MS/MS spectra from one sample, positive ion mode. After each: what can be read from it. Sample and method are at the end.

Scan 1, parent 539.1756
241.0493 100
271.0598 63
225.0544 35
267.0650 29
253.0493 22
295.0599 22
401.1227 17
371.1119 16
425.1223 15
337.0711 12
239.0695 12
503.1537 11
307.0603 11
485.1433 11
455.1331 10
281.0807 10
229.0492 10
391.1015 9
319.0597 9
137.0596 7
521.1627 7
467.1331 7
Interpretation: Ion C25H31O13+, likely [M+H]+ of C25H30O13; structure open. Collision energy 27.5.
Peaks:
- m/z 137.0596 C8H9O2+
- m/z 225.0544 C14H9O3+
- m/z 229.0492 C13H9O4+
- m/z 241.0493 C14H9O4+
- m/z 253.0493 C15H9O4+
- m/z 267.0650 C16H11O4+
- m/z 271.0598 C15H11O5+
- m/z 281.0807 C17H13O4+
- m/z 295.0599 C17H11O5+
- m/z 371.1119 C20H19O7+
- m/z 401.1227 C21H21O8+
- m/z 455.1331 C24H23O9+
- m/z 467.1331 C25H23O9+
- m/z 485.1433 C25H25O10+

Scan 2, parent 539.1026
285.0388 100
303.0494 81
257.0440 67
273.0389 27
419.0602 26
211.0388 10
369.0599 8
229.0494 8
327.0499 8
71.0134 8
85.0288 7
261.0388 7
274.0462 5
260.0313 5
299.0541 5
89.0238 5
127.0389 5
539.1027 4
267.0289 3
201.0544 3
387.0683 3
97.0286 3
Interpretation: Best ion formula, uncertain: C23H23O15+. Collision energy 27.5.
Peaks:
- m/z 71.0134 C3H3O2+
- m/z 85.0288 C4H5O2+
- m/z 89.0238 C3H5O3+
- m/z 127.0389 C6H7O3+
- m/z 211.0388 C13H7O3+
- m/z 229.0494 C13H9O4+
- m/z 257.0440 C14H9O5+
- m/z 261.0388 C13H9O6+
- m/z 273.0389 C14H9O6+
- m/z 285.0388 C15H9O6+
- m/z 303.0494 C15H11O7+
- m/z 327.0499 C17H11O7+
- m/z 369.0599 C19H13O8+
- m/z 419.0602 C19H15O11+
- m/z 539.1027 C23H23O15+ precursor

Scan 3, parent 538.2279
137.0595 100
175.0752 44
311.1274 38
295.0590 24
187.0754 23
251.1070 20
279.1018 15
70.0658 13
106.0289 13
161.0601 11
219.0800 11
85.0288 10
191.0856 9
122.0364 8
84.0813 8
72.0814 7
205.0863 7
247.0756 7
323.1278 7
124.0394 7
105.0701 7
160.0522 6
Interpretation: [M+NH4]+ of C26H32O11; a weak lead is Dehydrodiconiferyl alcohol 4-O-beta-D-glucopyranoside, COc1cc(C2Oc3c(OC)cc(C=CCO)cc3C2CO)ccc1OC1OC(CO)C(O)C(O)C1O or something close to it. Collision energy 27.5.
Ranked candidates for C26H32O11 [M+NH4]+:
- Dehydrodiconiferyl alcohol 4-O-beta-D-glucopyranoside, COc1cc(C2Oc3c(OC)cc(C=CCO)cc3C2CO)ccc1OC1OC(CO)C(O)C(O)C1O (0.36)
- other (0.64)
Peaks:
- m/z 85.0288 C4H5O2+
- m/z 105.0701 C8H9+
- m/z 137.0595 C8H9O2+
- m/z 161.0601 C10H9O2+
- m/z 175.0752 C11H11O2+
- m/z 187.0754 C12H11O2+
- m/z 191.0856 C15H11+
- m/z 205.0863 C12H13O3+
- m/z 219.0800 C16H11O+
- m/z 247.0756 C17H11O2+
- m/z 251.1070 C17H15O2+
- m/z 279.1018 C18H15O3+
- m/z 311.1274 C19H19O4+

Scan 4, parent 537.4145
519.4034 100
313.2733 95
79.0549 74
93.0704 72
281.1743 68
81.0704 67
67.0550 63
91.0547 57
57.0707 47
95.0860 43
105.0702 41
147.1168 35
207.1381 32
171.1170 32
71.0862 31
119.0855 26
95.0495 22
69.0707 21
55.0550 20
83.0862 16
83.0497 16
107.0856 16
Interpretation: Best ion formula, uncertain: C32H57O6+. Collision energy 27.5.
Peaks:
- m/z 55.0550 C4H7+
- m/z 57.0707 C4H9+
- m/z 67.0550 C5H7+
- m/z 69.0707 C5H9+
- m/z 71.0862 C5H11+
- m/z 79.0549 C6H7+
- m/z 81.0704 C6H9+
- m/z 83.0497 C5H7O+
- m/z 83.0862 C6H11+
- m/z 91.0547 C7H7+
- m/z 93.0704 C7H9+
- m/z 95.0495 C6H7O+
- m/z 95.0860 C7H11+
- m/z 105.0702 C8H9+
- m/z 107.0856 C8H11+
- m/z 119.0855 C9H11+
- m/z 147.1168 C11H15+
- m/z 171.1170 C13H15+
- m/z 207.1381 C13H19O2+
- m/z 281.1743 C16H25O4+
- m/z 313.2733 C19H37O3+
- m/z 519.4034 C32H55O5+

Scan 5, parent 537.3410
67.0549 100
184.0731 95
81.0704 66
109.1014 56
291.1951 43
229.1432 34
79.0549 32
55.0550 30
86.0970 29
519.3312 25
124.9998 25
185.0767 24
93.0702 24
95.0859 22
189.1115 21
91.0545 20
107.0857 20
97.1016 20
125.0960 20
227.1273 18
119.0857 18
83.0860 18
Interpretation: Neutral losses: H2O to 519.3312. Low-mass fragments fit 125.0960 C8H13O+, 119.0857 C9H11+, 109.1014 C8H13+, 107.0857 C8H11+, 97.1016 C7H13+, 95.0859 C7H11+, 93.0702 C7H9+, 91.0545 C7H7+, 86.0970 C5H12N+, 83.0860 C6H11+, 81.0704 C6H9+, 79.0549 C6H7+. Commonly read as 91.0545 (benzyl or tropylium), though other structures fit. No formula scored well. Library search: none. Collision energy 27.5.

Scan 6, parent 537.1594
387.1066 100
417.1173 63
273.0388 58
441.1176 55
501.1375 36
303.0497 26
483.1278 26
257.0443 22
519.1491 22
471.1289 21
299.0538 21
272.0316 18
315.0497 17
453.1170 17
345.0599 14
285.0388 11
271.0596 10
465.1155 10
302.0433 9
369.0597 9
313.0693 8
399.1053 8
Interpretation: Ion C25H29O13+, likely [M+H]+ of C25H28O13; structure open. Collision energy 27.5.
Peaks:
- m/z 257.0443 C14H9O5+
- m/z 271.0596 C15H11O5+
- m/z 272.0316 C14H8O6+•
- m/z 273.0388 C14H9O6+
- m/z 303.0497 C15H11O7+
- m/z 315.0497 C16H11O7+
- m/z 345.0599 C17H13O8+
- m/z 417.1173 C21H21O9+
- m/z 441.1176 C23H21O9+
- m/z 471.1289 C24H23O10+
- m/z 483.1278 C25H23O10+
- m/z 519.1491 C25H27O12+

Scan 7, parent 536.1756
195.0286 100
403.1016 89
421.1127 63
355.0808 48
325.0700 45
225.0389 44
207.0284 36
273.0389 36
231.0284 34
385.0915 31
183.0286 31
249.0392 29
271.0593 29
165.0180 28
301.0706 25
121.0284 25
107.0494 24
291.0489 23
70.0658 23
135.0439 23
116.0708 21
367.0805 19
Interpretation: Best ion formula, uncertain: C25H30NO12+. Collision energy 27.5.
Peaks:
- m/z 70.0658 C4H8N+
- m/z 107.0494 C7H7O+
- m/z 116.0708 C5H10NO2+
- m/z 121.0284 C7H5O2+
- m/z 135.0439 C8H7O2+
- m/z 165.0180 C8H5O4+
- m/z 183.0286 C8H7O5+
- m/z 195.0286 C9H7O5+
- m/z 207.0284 C10H7O5+
- m/z 225.0389 C10H9O6+
- m/z 231.0284 C12H7O5+
- m/z 249.0392 C12H9O6+
- m/z 273.0389 C14H9O6+
- m/z 301.0706 C16H13O6+
- m/z 355.0808 C19H15O7+
- m/z 385.0915 C20H17O8+
- m/z 403.1016 C20H19O9+
- m/z 421.1127 C20H21O10+

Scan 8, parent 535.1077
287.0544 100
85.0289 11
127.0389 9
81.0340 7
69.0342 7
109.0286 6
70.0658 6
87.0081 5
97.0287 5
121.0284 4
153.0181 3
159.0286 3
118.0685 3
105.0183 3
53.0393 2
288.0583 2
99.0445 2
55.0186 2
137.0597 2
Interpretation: Composition C24H23O14+; not identified further. Collision energy 27.5.

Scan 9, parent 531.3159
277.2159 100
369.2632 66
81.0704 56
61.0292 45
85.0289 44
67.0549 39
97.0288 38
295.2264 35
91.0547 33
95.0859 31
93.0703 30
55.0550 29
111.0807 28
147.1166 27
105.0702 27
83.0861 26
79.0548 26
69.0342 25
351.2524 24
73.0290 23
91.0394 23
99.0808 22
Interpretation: A weak lead: MGMG 18:3;O, C27H46O10, [M+H]+. Collision energy 27.5.
Peaks:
- m/z 55.0550 C4H7+
- m/z 61.0292 C2H5O2+
- m/z 67.0549 C5H7+
- m/z 69.0342 C4H5O+
- m/z 73.0290 C3H5O2+
- m/z 79.0548 C6H7+
- m/z 81.0704 C6H9+
- m/z 83.0861 C6H11+
- m/z 85.0289 C4H5O2+
- m/z 91.0394 C3H7O3+
- m/z 91.0547 C7H7+
- m/z 93.0703 C7H9+
- m/z 95.0859 C7H11+
- m/z 97.0288 C5H5O2+
- m/z 99.0808 C6H11O+
- m/z 105.0702 C8H9+
- m/z 111.0807 C7H11O+
- m/z 147.1166 C11H15+
- m/z 277.2159 C18H29O2+
- m/z 295.2264 C18H31O3+
- m/z 351.2524 C21H35O4+
- m/z 369.2632 C21H37O5+

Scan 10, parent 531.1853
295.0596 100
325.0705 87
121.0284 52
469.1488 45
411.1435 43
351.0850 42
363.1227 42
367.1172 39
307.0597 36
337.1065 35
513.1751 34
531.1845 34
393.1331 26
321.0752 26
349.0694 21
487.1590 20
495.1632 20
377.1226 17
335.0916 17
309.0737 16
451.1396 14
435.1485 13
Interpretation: Ion C27H31O11+, likely [M+H]+ of C27H30O11; structure open. Collision energy 27.5.
Peaks:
- m/z 121.0284 C7H5O2+
- m/z 295.0596 C17H11O5+
- m/z 307.0597 C18H11O5+
- m/z 321.0752 C19H13O5+
- m/z 325.0705 C18H13O6+
- m/z 335.0916 C20H15O5+
- m/z 337.1065 C20H17O5+
- m/z 363.1227 C22H19O5+
- m/z 367.1172 C21H19O6+
- m/z 377.1226 C19H21O8+
- m/z 393.1331 C23H21O6+
- m/z 411.1435 C23H23O7+
- m/z 451.1396 C25H23O8+
- m/z 469.1488 C25H25O9+
- m/z 487.1590 C25H27O10+
- m/z 513.1751 C27H29O10+
- m/z 531.1845 C27H31O11+ precursor

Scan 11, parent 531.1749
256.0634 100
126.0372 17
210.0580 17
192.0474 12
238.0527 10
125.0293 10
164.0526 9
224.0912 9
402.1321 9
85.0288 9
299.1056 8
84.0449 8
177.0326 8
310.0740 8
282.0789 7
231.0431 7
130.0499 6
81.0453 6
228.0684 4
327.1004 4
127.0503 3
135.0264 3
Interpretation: Low-mass fragments fit 130.0499 C5H8NO3+, 85.0288 C4H5O2+, 84.0449 C4H6NO+, 81.0453 C4H5N2+. No formula scored well. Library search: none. Collision energy 27.5.

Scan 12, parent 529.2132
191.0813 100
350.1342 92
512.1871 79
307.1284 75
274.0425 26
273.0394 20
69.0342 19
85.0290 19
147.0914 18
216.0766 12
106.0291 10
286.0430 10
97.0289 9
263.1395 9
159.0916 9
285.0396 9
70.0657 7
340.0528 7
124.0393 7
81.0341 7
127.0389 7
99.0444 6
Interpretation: Ion C22H33N4O11+, likely [M+NH4]+ of C22H29N3O11; structure open. Collision energy 27.5.
Peaks:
- m/z 69.0342 C4H5O+
- m/z 70.0657 C4H8N+
- m/z 81.0341 C5H5O+
- m/z 85.0290 C4H5O2+
- m/z 97.0289 C5H5O2+
- m/z 99.0444 C5H7O2+
- m/z 106.0291 C6H4NO+
- m/z 124.0393 C6H6NO2+
- m/z 127.0389 C6H7O3+
- m/z 147.0914 C9H11N2+
- m/z 159.0916 C10H11N2+
- m/z 191.0813 C10H11N2O2+
- m/z 216.0766 C11H10N3O2+
- m/z 263.1395 C14H19N2O3+
- m/z 273.0394 C14H9O6+
- m/z 285.0396 C15H9O6+
- m/z 286.0430 C10H10N2O8+•
- m/z 307.1284 C15H19N2O5+
- m/z 350.1342 C16H20N3O6+
- m/z 512.1871 C22H30N3O11+

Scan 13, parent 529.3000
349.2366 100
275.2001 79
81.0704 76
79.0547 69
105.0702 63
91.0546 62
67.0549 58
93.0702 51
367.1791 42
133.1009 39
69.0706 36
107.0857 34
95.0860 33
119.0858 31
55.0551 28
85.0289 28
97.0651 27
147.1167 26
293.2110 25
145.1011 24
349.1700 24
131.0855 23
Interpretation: Composition C27H45O10+; not identified further. Collision energy 27.5.
Ranked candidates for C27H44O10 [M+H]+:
- CCC=CCC1C(=O)C=CC1CCCCCCCC(=O)OCC(O)COC1OC(CO)C(O)C(O)C1O (0.11)
- other (0.89)
Peaks:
- m/z 55.0551 C4H7+
- m/z 67.0549 C5H7+
- m/z 69.0706 C5H9+
- m/z 79.0547 C6H7+
- m/z 81.0704 C6H9+
- m/z 85.0289 C4H5O2+
- m/z 91.0546 C7H7+
- m/z 93.0702 C7H9+
- m/z 95.0860 C7H11+
- m/z 97.0651 C6H9O+
- m/z 105.0702 C8H9+
- m/z 107.0857 C8H11+
- m/z 119.0858 C9H11+
- m/z 131.0855 C10H11+
- m/z 133.1009 C10H13+
- m/z 145.1011 C11H13+
- m/z 147.1167 C11H15+
- m/z 275.2001 C18H27O2+
- m/z 293.2110 C18H29O3+

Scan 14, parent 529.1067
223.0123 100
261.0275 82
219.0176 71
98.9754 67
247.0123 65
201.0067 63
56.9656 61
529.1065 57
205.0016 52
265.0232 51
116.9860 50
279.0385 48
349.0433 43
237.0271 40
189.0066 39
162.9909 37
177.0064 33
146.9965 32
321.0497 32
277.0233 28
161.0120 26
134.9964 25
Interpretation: Neutral losses: C12H20O10 to 205.0016. No formula scored well. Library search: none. Collision energy 27.5.

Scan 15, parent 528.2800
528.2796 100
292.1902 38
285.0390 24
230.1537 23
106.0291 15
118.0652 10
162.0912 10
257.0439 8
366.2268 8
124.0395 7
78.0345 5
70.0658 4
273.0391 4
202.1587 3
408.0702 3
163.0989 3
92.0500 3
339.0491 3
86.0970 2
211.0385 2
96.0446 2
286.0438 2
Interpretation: Best ion formula, uncertain: C26H42NO10+. Collision energy 27.5.
Peaks:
- m/z 70.0658 C4H8N+
- m/z 78.0345 C5H4N+
- m/z 86.0970 C5H12N+
- m/z 92.0500 C6H6N+
- m/z 96.0446 C5H6NO+
- m/z 106.0291 C6H4NO+
- m/z 118.0652 C8H8N+
- m/z 124.0395 C6H6NO2+
- m/z 162.0912 C10H12NO+
- m/z 202.1587 C14H20N+
- m/z 211.0385 C13H7O3+
- m/z 230.1537 C15H20NO+
- m/z 257.0439 C14H9O5+
- m/z 273.0391 C14H9O6+
- m/z 285.0390 C15H9O6+
- m/z 292.1902 C17H26NO3+
- m/z 366.2268 C20H32NO5+
- m/z 528.2796 C26H42NO10+ precursor

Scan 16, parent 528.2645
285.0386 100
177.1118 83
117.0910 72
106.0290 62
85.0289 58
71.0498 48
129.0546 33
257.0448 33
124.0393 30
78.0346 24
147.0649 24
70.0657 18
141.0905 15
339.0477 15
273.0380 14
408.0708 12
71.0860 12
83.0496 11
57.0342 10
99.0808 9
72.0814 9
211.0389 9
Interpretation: Best ion formula, uncertain: C22H42NO13+. Collision energy 27.5.
Peaks:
- m/z 57.0342 C3H5O+
- m/z 71.0498 C4H7O+
- m/z 71.0860 C5H11+
- m/z 83.0496 C5H7O+
- m/z 85.0289 C4H5O2+
- m/z 99.0808 C6H11O+
- m/z 117.0910 C6H13O2+
- m/z 129.0546 C6H9O3+
- m/z 141.0905 C8H13O2+
- m/z 147.0649 C6H11O4+
- m/z 177.1118 C8H17O4+
- m/z 211.0389 C13H7O3+
- m/z 257.0448 C14H9O5+

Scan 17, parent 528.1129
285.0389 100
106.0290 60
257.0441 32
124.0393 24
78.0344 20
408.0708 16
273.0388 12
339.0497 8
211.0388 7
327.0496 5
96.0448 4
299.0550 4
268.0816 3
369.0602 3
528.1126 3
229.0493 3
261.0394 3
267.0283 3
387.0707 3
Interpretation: Formula candidates: C25H22NO12+ 0.87. Under C25H22NO12+: fragments: 408.0708 C21H14NO8+, 339.0497 C18H11O7+, 327.0496 C17H11O7+, 285.0389 C15H9O6+, 273.0388 C14H9O6+, 257.0441 C14H9O5+, 211.0388 C13H7O3+. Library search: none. Collision energy 27.5.

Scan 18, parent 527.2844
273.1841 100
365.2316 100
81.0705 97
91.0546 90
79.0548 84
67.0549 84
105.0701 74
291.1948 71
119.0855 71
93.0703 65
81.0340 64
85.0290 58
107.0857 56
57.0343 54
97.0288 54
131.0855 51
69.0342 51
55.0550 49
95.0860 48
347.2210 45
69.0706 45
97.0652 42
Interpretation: Composition C27H43O10+; not identified further. Collision energy 27.5.
Peaks:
- m/z 55.0550 C4H7+
- m/z 57.0343 C3H5O+
- m/z 67.0549 C5H7+
- m/z 69.0342 C4H5O+
- m/z 69.0706 C5H9+
- m/z 79.0548 C6H7+
- m/z 81.0340 C5H5O+
- m/z 81.0705 C6H9+
- m/z 85.0290 C4H5O2+
- m/z 91.0546 C7H7+
- m/z 93.0703 C7H9+
- m/z 95.0860 C7H11+
- m/z 97.0288 C5H5O2+
- m/z 97.0652 C6H9O+
- m/z 105.0701 C8H9+
- m/z 107.0857 C8H11+
- m/z 119.0855 C9H11+
- m/z 131.0855 C10H11+
- m/z 347.2210 C21H31O4+
- m/z 365.2316 C21H33O5+

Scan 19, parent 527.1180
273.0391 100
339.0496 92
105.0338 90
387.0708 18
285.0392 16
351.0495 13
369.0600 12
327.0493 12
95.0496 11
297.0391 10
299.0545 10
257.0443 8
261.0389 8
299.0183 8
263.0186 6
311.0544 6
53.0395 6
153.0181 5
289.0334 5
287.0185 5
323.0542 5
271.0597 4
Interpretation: [M+H]+ of C26H22O12; a weak lead is O=C(OC1C(O)C(CO)OC(c2c(O)cc3oc4cc(O)c(O)cc4c(=O)c3c2O)C1O)c1ccccc1 or something close to it. Collision energy 27.5.
Ranked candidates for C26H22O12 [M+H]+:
- O=C(OC1C(O)C(CO)OC(c2c(O)cc3oc4cc(O)c(O)cc4c(=O)c3c2O)C1O)c1ccccc1 (0.28)
- O=C(OC1C(CO)OC(c2c(O)cc3oc4cc(O)c(O)cc4c(=O)c3c2O)C(O)C1O)c1ccccc1 (0.04)
- O=C(OC1C(c2c(O)cc3oc4cc(O)c(O)cc4c(=O)c3c2O)OC(CO)C(O)C1O)c1ccccc1 (0.03)
- other (0.65)
Peaks:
- m/z 53.0395 C4H5+
- m/z 95.0496 C6H7O+
- m/z 105.0338 C7H5O+
- m/z 153.0181 C7H5O4+
- m/z 257.0443 C14H9O5+
- m/z 261.0389 C13H9O6+
- m/z 263.0186 C12H7O7+
- m/z 273.0391 C14H9O6+
- m/z 285.0392 C15H9O6+
- m/z 297.0391 C16H9O6+
- m/z 299.0545 C16H11O6+
- m/z 339.0496 C18H11O7+
- m/z 351.0495 C19H11O7+
- m/z 369.0600 C19H13O8+
- m/z 387.0708 C19H15O9+

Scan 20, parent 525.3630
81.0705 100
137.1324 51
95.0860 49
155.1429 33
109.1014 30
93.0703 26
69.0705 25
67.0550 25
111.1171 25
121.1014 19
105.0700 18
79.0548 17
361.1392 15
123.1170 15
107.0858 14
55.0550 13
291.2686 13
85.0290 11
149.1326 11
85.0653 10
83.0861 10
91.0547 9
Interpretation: Formula candidates: C26H53O10+ 0.78. If right, neutral C26H52O10, [M+H]+. Under C26H53O10+: fragments: 155.1429 C10H19O+, 149.1326 C11H17+, 137.1324 C10H17+, 123.1170 C9H15+, 121.1014 C9H13+, 111.1171 C8H15+, 109.1014 C8H13+, 107.0858 C8H11+, 105.0700 C8H9+, 95.0860 C7H11+, 93.0703 C7H9+, 91.0547 C7H7+, 85.0653 C5H9O+, 85.0290 C4H5O2+, 83.0861 C6H11+, 81.0705 C6H9+, 79.0548 C6H7+, 69.0705 C5H9+, 67.0550 C5H7+, 55.0550 C4H7+. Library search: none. Collision energy 27.5.

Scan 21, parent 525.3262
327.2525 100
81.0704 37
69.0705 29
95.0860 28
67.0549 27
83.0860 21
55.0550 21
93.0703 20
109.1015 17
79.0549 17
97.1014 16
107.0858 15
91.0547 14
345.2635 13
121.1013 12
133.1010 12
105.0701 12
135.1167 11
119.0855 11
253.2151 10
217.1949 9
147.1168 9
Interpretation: Neutral losses: C6H12O6 to 345.2635. Formula candidates: C25H49O11+ 0.69. If right, neutral C25H48O11, [M+H]+. Under C25H49O11+: peaks explained: 345.2635 C19H37O5+, 327.2525 C19H35O4+, 217.1949 C16H25+, 147.1168 C11H15+, 135.1167 C10H15+, 133.1010 C10H13+, 121.1013 C9H13+, 119.0855 C9H11+, 109.1015 C8H13+, 107.0858 C8H11+, 105.0701 C8H9+, 97.1014 C7H13+, 95.0860 C7H11+, 93.0703 C7H9+, 91.0547 C7H7+, 83.0860 C6H11+, 81.0704 C6H9+, 79.0549 C6H7+, 69.0705 C5H9+, 67.0549 C5H7+, 55.0550 C4H7+. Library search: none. Collision energy 27.5.

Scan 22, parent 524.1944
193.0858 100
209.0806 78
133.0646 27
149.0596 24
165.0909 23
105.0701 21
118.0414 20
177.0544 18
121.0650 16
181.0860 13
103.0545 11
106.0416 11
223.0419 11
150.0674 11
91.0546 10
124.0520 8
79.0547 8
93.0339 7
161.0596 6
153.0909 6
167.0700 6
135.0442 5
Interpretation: Best ion formula, uncertain: C25H34NO9S+. Collision energy 27.5.
Peaks:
- m/z 79.0547 C6H7+
- m/z 91.0546 C7H7+
- m/z 93.0339 C6H5O+
- m/z 103.0545 C8H7+
- m/z 105.0701 C8H9+
- m/z 106.0416 C7H6O+•
- m/z 118.0414 C8H6O+•
- m/z 121.0650 C8H9O+
- m/z 133.0646 C9H9O+
- m/z 135.0442 C8H7O2+
- m/z 149.0596 C9H9O2+
- m/z 150.0674 C9H10O2+•
- m/z 153.0909 C9H13O2+
- m/z 161.0596 C10H9O2+
- m/z 165.0909 C10H13O2+
- m/z 167.0700 C9H11O3+
- m/z 177.0544 C10H9O3+
- m/z 181.0860 C10H13O3+
- m/z 193.0858 C11H13O3+
- m/z 209.0806 C11H13O4+

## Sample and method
Organism listed for the study: Bombax ceiba
Acquired on: Q Exactive
Project: Reference metabolome of Bombax ceiba, several tissues, redundant spectra removed
